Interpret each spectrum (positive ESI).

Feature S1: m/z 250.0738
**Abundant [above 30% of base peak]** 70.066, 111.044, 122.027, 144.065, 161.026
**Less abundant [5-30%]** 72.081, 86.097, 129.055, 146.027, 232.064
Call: Likely formula C9H15NO5S ([M+H]+, ion C9H16NO5S+). Likely class: Carboxylic acids and derivatives. Elutes at 0.4 min.
Assigned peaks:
  70.066: C4H8N+
  72.081: C4H10N+
  86.097: C5H12N+
  111.044: C6H7O2+
  122.027: C3H8NO2S+
  129.055: C6H9O3+
  144.065: C6H10NO3+
  146.027: C5H8NO2S+
  161.026: C6H9O3S+
  232.064: C9H14NO4S+
Chance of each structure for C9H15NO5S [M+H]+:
  0.12 CCC(=O)CC(SCC(N)C(=O)O)C(=O)O (in silico)
  0.88 not listed

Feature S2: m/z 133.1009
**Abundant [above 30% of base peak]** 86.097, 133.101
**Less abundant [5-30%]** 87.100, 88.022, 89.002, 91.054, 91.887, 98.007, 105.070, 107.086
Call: Neutral losses: C2H4 to 105.070, C3H6 to 91.054. Small ions: 107.086 C8H11+, 105.070 C8H9+, 91.054 C7H7+. Elutes at 3.4 min.

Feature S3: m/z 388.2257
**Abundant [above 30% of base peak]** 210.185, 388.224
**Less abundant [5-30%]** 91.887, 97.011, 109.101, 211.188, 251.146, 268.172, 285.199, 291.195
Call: Ranked ion formulas (unconfirmed): C18H34N3O4S+ (score 0.43, explains 77%); C26H30NO2+ (score 0.17, explains 38%). Small ions: 109.101 C8H13+. Elutes at 3.5 min.

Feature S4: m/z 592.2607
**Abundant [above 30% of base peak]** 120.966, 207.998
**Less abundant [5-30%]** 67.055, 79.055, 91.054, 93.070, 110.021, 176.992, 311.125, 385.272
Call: Tentatively the lipid LPS 22:6 (C28H44NO9P, [M+Na]+). Elutes at 5.1 min.
Assigned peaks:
  67.055: C5H7+
  79.055: C6H7+
  91.054: C7H7+
  93.070: C7H9+
  110.021: C3H5NNaO2+
  176.992: C3H7NaO5P+
  207.998: C3H8NNaO6P+

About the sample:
Organism: Homo sapiens
Instrument: Q Exactive
Study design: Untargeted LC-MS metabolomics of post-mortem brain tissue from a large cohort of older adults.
Material: brain tissue
Data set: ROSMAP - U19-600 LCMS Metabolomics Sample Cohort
Keywords: brain
MassIVE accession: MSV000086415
